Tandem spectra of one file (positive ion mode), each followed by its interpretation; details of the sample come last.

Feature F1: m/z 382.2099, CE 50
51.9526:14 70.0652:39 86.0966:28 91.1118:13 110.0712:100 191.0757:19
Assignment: Tentatively Leu-Ile-Val, CCC(C)C(NC(=O)C(N)CC(C)C)C(=O)NC(C(=O)O)C(C)C or a related isomer (C17H33N3O4, [M+K]+). Another ion of the same compound would help confirm this. RT 1.0 min.
Peak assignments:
  m/z 70.0652 C4H8N+
  m/z 86.0966 C5H12N+
  m/z 110.0712 C5H8N3+

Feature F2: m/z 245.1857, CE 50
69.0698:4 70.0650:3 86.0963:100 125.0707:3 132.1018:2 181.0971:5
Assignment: Tentatively H-Leu-Ile-OH, CCC(C)C(NC(=O)C(N)CC(C)C)C(=O)O or a related isomer (C12H24N2O3, [M+H]+). Likely class: Carboxylic acids and derivatives. RT 1.0 min.
Peak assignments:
  m/z 86.0963 C5H12N+

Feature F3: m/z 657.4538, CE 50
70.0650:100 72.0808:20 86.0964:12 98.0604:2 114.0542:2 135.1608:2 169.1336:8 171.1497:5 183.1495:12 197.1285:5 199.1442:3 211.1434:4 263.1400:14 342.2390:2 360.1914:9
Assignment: By mass alone: 169.1336 C9H17N2O+, 86.0964 C5H12N+, 72.0808 C4H10N+, 70.0650 C4H8N+. Possible markers: 70.0650 (proline immonium). RT 1.0 min.

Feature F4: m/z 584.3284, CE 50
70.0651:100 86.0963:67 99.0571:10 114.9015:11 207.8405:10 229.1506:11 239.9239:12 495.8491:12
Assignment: By mass alone: 86.0963 C5H12N+, 70.0651 C4H8N+. Possible markers: 86.0963 (leucine or isoleucine immonium), 70.0651 (proline immonium). RT 1.0 min.

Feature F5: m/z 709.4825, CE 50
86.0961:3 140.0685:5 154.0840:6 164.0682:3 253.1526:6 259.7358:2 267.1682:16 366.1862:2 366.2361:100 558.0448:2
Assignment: Tentative composition C34H66N6NaO8+. RT 1.0 min.
Peak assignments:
  m/z 140.0685 C5H11NNaO2+
  m/z 154.0840 C6H13NNaO2+
  m/z 253.1526 C11H22N2NaO3+
  m/z 267.1682 C12H24N2NaO3+
  m/z 366.2361 C17H33N3NaO4+

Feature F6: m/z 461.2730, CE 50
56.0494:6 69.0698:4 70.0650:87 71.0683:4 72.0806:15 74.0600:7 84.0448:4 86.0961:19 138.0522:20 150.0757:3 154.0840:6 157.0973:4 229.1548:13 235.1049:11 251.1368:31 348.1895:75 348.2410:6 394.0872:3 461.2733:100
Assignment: Likely formula C22H38N4O5 ([M+Na]+, ion C22H38N4NaO5+). RT 1.0 min.
Peak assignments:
  m/z 56.0494 C3H6N+
  m/z 69.0698 C5H9+
  m/z 70.0650 C4H8N+
  m/z 72.0806 C4H10N+
  m/z 74.0600 C3H8NO+
  m/z 84.0448 C4H6NO+
  m/z 86.0961 C5H12N+
  m/z 138.0522 C5H9NNaO2+
  m/z 154.0840 C6H13NNaO2+
  m/z 157.0973 C7H13N2O2+
  m/z 229.1548 C11H21N2O3+
  m/z 235.1049 C10H16N2NaO3+
  m/z 251.1368 C11H20N2NaO3+
  m/z 348.1895 C16H27N3NaO4+
  m/z 461.2733 C22H38N4NaO5+ precursor
Structure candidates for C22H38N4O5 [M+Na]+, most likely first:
  CC(C)CC(N)C(=O)N1CCCC1C(=O)N1CCCC1C(=O)NC(CC(C)C)C(=O)O (0.05)
  CCC(C)C(N)C(=O)N1CCCC1C(=O)N1CCCC1C(=O)NC(C(=O)O)C(C)CC (in silico) (0.04)
  CCC(C)C(N)C(=O)N1CCCC1C(=O)N1CCCC1C(=O)NC(CC(C)C)C(=O)O (in silico) (0.04)
  other (0.87)

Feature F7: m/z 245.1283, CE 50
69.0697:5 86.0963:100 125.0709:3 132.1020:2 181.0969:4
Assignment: Tentatively cyclo(L-Phe-D-Pro), O=C1NC(Cc2ccccc2)C(=O)N2CCCC12 or a related isomer (C14H16N2O2, [M+H]+). The spectrum may be mixed. RT 1.0 min.
Peak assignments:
  m/z 69.0697 C5H9+
  m/z 86.0963 C5H12N+
Structure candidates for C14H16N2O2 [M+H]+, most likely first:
  cyclo(L-Phe-D-Pro), O=C1NC(Cc2ccccc2)C(=O)N2CCCC12 (0.44)
  other (0.56)

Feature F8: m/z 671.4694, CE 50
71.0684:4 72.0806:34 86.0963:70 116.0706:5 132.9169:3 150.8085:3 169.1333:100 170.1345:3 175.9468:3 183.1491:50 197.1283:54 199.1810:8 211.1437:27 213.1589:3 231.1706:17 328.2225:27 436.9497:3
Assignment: Ranked ion formulas (unconfirmed): C33H63N6O8+, score 0.72. The first would be C33H62N6O8 as [M+H]+. Under C33H63N6O8+: assigned ions: 328.2225 C16H30N3O4+, 231.1706 C11H23N2O3+, 211.1437 C11H19N2O2+, 199.1810 C11H23N2O+, 197.1283 C10H17N2O2+, 183.1491 C10H19N2O+, 169.1333 C9H17N2O+, 116.0706 C5H10NO2+, 86.0963 C5H12N+, 72.0806 C4H10N+. RT 1.0 min.

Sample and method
Organism or sample type: Escherichia coli
Acquired on: Thermo Orbitrap Exploris 240
This injection: dose: 4x MIC; strain: clinical isolate; time: 4 h; material: culture supernatant
Project: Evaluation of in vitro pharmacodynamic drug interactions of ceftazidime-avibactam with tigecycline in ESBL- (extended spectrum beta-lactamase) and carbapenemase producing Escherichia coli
